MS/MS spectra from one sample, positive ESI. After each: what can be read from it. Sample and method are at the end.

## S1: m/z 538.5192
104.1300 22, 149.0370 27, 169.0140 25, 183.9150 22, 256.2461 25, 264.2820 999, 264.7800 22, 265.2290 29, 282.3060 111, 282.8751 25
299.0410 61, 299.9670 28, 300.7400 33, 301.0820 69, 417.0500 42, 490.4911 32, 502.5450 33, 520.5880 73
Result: Tentative composition C34H68NO3+. Retention time: 25.0 min.

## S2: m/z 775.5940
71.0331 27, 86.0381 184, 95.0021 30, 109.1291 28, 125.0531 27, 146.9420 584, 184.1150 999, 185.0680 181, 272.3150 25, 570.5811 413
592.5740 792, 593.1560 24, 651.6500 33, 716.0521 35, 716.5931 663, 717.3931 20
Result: Tentative composition C42H84N2O8P+. This scan alone may not settle the call. Retention time: 25.0 min.

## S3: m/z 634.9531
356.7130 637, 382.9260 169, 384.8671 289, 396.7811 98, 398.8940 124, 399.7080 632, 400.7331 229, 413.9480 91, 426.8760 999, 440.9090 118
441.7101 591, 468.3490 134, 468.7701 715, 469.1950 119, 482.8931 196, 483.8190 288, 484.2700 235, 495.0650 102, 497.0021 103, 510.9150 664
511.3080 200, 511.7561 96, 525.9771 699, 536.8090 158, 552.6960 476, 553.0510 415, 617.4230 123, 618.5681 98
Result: Reads as inorganic or metal-containing ion. Confidence 0.65. Retention time: 24.9 min.

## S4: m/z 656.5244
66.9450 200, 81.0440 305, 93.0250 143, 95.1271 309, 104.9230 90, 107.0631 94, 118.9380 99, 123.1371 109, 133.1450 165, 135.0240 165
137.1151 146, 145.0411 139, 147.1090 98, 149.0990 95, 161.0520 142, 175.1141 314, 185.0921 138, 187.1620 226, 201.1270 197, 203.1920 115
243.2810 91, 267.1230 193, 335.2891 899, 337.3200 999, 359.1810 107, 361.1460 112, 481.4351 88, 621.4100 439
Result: No confident match or formula. Retention time: 25.0 min.

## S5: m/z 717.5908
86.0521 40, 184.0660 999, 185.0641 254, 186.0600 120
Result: Tentative composition C40H82N2O6P+. This scan alone may not settle the call. Retention time: 24.9 min.

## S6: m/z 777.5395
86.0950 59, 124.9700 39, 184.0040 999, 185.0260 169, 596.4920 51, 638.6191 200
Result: Tentative composition C43H79NaO8P+. This ion alone may not settle the call. Confidence 0.74. Retention time: 25.0 min.

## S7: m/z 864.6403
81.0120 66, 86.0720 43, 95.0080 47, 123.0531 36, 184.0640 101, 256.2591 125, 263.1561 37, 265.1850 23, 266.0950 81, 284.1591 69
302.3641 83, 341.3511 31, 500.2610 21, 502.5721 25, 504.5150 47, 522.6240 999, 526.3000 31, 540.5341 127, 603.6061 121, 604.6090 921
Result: Tentative composition C46H90NO13+. Retention time: 25.0 min.

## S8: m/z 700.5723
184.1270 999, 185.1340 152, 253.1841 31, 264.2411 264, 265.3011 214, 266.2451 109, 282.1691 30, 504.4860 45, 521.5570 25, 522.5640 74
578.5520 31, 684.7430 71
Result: Composition C40H78NO8+; not identified further. This scan alone may not settle the call. Some main peaks are unassigned, so the spectrum may be mixed. Retention time: 25.0 min.

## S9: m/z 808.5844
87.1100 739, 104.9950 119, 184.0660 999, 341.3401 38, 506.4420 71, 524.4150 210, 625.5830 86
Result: Tentative composition C46H83NO8P+. This ion alone may not settle the call. Retention time: 25.0 min.

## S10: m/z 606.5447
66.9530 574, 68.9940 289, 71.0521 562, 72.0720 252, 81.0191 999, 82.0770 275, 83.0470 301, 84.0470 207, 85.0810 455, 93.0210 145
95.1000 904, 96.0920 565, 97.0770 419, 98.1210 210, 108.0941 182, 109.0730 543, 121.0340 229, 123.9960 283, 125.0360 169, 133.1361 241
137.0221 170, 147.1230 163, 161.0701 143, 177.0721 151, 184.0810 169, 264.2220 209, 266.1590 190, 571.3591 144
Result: Unassigned. Retention time: 24.9 min.

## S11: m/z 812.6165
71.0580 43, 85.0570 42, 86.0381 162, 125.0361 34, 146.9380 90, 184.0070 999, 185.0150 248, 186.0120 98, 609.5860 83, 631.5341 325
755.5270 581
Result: Tentative composition C46H87NO8P+. Confidence 0.74. Retention time: 25.0 min.

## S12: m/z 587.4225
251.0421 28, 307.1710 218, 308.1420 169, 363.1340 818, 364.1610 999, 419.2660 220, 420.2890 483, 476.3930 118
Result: Composition C36H60O4P+; not identified further. This scan alone may not settle the call. Some main peaks are unassigned, so the spectrum may be mixed. Retention time: 25.0 min.

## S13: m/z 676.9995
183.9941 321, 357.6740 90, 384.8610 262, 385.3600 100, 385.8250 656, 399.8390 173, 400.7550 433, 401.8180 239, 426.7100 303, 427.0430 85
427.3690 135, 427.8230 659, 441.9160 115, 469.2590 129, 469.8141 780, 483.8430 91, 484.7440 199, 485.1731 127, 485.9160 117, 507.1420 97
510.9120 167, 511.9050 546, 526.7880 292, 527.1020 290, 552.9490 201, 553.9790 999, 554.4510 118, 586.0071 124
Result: Reads as inorganic or metal-containing ion. Confidence 0.65. Retention time: 24.9 min.

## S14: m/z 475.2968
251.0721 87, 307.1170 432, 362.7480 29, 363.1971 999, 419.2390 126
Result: Composition C28H44O4P+; not identified further. This scan alone may not settle the call. Some main peaks are unassigned, so the spectrum may be mixed. Retention time: 25.0 min.

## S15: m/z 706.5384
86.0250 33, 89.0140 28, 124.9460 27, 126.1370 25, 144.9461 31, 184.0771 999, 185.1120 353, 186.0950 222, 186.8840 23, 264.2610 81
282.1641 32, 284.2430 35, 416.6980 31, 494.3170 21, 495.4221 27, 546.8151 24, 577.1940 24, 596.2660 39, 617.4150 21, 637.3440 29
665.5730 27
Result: Composition C38H77NO8P+; not identified further. This scan alone may not settle the call. Retention time: 25.0 min.

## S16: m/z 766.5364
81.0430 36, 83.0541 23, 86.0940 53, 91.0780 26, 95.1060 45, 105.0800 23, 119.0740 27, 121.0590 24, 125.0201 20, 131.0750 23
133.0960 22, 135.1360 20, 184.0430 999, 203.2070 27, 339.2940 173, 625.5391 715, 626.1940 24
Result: Tentative composition C41H78NNaO8P+. Retention time: 24.9 min.

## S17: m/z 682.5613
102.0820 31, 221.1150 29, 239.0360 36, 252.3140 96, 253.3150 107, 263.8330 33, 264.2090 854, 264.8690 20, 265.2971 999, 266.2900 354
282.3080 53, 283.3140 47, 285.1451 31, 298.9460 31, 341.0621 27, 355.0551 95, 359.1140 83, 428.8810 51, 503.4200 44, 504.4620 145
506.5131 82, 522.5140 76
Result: Tentative composition C40H76NO7+. Some main peaks are unassigned, so the spectrum may be mixed. Retention time: 25.0 min.

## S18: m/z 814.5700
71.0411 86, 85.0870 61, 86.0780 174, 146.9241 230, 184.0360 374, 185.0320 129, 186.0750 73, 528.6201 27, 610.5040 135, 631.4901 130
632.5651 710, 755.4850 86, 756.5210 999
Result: Tentative composition C46H82NNaO7P+. This scan alone may not settle the call. Retention time: 25.0 min.

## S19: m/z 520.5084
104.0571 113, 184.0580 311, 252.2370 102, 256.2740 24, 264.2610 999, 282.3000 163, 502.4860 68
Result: Composition C34H66NO2+; not identified further. This scan alone may not settle the call. Some main peaks are unassigned, so the spectrum may be mixed. Retention time: 24.9 min.

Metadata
Sample origin: Homo sapiens
MS platform: Orbitrap Eclipse
Study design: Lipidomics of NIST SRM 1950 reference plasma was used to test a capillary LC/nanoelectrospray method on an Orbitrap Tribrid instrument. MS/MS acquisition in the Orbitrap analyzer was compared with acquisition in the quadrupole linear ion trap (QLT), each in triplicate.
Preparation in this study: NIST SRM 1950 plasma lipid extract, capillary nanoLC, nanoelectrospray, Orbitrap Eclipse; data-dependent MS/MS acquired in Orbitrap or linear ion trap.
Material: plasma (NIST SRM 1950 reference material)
Method: MS/MS in quadrupole linear ion trap
Data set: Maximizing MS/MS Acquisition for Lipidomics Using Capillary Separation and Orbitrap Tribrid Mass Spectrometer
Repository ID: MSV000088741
